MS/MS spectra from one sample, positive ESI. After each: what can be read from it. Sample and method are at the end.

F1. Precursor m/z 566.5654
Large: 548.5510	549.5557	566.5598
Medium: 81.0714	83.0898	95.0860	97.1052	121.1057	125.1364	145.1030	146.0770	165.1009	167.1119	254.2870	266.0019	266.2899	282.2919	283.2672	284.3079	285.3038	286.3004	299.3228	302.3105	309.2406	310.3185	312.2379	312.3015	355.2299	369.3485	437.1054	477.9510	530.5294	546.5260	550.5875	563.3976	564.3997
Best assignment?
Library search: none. Formula: undetermined. By mass alone: 95.0860 C7H11+. RT 563 s.

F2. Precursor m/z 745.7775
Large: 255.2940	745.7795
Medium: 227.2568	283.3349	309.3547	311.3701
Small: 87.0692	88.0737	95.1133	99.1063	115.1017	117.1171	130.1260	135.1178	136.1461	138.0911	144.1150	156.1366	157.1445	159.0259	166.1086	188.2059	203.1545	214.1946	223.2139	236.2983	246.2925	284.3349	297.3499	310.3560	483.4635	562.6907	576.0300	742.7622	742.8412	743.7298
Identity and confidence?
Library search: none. Formula: undetermined. By mass alone: 157.1445 C7H17N4+, 135.1178 C10H15+. RT 530 s.

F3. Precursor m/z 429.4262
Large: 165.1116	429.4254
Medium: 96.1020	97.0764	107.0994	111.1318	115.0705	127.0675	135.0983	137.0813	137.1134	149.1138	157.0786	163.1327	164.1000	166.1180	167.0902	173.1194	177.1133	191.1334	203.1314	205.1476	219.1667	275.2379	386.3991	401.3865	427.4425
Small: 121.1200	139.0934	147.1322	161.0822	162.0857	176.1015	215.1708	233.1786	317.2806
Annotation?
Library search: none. Formula: undetermined. By mass alone: 163.1327 C8H19O3+, 97.0764 C5H9N2+. RT 531 s.

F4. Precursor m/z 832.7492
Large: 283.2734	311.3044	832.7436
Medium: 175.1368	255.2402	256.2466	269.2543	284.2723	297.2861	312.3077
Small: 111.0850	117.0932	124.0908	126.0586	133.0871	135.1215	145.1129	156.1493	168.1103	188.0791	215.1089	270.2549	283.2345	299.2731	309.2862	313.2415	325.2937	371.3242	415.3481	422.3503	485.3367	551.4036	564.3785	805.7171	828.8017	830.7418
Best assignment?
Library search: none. Formula: undetermined. By mass alone: 156.1493 C8H18N3+, 133.0871 C6H13O3+. RT 563 s.

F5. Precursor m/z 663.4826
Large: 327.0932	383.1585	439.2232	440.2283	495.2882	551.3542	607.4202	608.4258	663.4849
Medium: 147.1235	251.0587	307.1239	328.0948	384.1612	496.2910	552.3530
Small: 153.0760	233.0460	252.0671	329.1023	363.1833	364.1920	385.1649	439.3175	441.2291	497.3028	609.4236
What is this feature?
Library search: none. Formula: undetermined. Neutral losses: C4H8 to 607.4202. By mass alone: 147.1235 C5H15N4O+. RT 567 s.

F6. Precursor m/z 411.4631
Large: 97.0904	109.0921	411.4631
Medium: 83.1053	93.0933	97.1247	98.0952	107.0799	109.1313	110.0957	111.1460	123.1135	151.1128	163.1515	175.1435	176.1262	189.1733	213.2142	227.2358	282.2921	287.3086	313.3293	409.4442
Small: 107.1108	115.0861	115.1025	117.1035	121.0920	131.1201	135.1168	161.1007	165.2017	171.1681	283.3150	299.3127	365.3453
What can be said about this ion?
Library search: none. Formula: undetermined. By mass alone: 151.1128 C10H15O+, 135.1168 C10H15+, 117.1035 C5H13N2O+, 115.0861 C5H11N2O+. RT 529 s.

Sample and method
Sample origin: Homo sapiens
Acquired on: maXis
Preparation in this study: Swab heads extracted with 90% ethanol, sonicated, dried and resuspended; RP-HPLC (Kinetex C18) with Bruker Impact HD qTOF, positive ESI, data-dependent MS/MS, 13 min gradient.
Method: RP C18 LC-MS/MS positive, maXis qTOF
Extract: 90% ethanol
Material: feces (swab extract)
Dataset: AMG 500 antibiotics 09222016
Keywords: Fecal, American Gut, antibiotic
